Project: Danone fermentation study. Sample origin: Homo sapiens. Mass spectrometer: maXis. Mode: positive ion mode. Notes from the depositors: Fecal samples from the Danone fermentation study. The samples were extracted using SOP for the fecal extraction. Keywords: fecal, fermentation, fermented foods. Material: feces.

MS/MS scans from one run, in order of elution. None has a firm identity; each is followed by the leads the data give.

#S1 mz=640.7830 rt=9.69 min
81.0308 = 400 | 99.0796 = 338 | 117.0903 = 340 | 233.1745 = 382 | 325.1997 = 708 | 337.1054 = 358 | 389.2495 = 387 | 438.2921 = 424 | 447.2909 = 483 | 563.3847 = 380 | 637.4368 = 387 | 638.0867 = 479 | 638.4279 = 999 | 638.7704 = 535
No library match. Formula: undetermined.

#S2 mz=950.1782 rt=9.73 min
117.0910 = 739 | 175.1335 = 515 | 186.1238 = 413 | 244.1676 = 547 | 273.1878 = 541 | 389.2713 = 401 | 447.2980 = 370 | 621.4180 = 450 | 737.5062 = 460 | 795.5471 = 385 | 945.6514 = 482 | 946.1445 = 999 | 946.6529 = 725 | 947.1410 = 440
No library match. Formula: undetermined.

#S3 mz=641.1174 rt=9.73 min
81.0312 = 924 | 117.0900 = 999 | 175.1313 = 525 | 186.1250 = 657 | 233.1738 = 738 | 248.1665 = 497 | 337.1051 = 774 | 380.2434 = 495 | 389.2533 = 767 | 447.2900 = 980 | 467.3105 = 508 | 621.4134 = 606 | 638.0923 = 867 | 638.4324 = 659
Tentative composition C30H25O16+. A better scan would help confirm this. Much of the strong signal is not assigned to this ion.

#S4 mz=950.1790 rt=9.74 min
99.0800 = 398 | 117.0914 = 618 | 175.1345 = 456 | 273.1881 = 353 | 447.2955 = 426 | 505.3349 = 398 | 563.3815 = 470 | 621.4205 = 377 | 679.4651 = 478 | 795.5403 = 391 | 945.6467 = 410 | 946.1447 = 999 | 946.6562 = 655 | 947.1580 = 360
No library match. Formula: undetermined. Small ions: 117.0914 C6H13O2+.

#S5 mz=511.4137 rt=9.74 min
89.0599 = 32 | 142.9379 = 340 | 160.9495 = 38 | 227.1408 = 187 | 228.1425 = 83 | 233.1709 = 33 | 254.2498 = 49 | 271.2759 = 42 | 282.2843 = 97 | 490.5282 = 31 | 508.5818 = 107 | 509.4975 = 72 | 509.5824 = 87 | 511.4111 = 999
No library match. Formula: undetermined. Small ions: 89.0599 C4H9O2+.

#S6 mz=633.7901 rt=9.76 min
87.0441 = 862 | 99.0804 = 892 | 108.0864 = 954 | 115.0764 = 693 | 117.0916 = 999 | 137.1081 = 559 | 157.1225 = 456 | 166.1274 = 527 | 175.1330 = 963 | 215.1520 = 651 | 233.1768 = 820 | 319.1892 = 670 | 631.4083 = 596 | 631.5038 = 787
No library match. Formula: undetermined. Small ions: 157.1225 C9H17O2+, 137.1081 C8H13N2+, 117.0916 C6H13O2+, 87.0441 C4H7O2+.

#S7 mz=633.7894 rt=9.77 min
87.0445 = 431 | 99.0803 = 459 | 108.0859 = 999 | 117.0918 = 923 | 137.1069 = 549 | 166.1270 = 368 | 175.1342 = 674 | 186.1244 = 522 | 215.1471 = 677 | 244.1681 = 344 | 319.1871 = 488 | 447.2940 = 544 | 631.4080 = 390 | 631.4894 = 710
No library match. Formula: undetermined. Small ions: 137.1069 C8H13N2+, 117.0918 C6H13O2+, 87.0445 C4H7O2+.

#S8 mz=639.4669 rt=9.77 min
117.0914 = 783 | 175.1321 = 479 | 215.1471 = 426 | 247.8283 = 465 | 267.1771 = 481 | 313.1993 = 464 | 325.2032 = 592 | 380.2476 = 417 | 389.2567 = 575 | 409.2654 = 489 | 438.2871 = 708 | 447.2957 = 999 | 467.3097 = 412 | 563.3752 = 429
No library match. Formula: undetermined. Small ions: 117.0914 C6H13O2+.
